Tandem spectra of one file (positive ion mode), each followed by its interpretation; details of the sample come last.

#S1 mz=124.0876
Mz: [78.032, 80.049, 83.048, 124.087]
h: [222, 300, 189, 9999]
ann: [null, "C5H6N+ (loss of CH4N2)", null, "precursor"]
-> Ion C6H10N3+, likely [M+H]+ of C6H9N3; structure open. Observed at 11.8 min.
Chance of each structure for C6H9N3 [M+H]+: 0.38 4-methylpyridine-2,3-diamine, Cc1ccnc(N)c1N; 0.05 1-prop-2-enyl-2H-triazine, C=CCN1C=CC=NN1; 0.05 4-methylpyridine-2,5-diamine, Cc1cc(N)ncc1N; 0.52 not listed

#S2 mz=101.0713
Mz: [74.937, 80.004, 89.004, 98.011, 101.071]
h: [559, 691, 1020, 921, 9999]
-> Ion C4H9N2O+, likely [M+H]+ of C4H8N2O; structure open. Observed at 11.8 min.

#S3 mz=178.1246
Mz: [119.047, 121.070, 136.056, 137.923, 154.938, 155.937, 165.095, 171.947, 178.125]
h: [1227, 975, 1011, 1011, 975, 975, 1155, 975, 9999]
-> Ion formula C11H16NO+; adduct and structure open. This scan alone may not settle the call. Observed at 11.9 min.

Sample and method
Sample origin: Mus musculus
Acquired on: maXis
This injection: antibiotics: none; material: feces; strain: C57Bl/6; extract: ethanol-water (9:1); health: NASH, obese, no b or t cells; treatment: high-fat diet; time: 6 months; method: reverse phase C18, ESI positive, maXis Impact HD
Data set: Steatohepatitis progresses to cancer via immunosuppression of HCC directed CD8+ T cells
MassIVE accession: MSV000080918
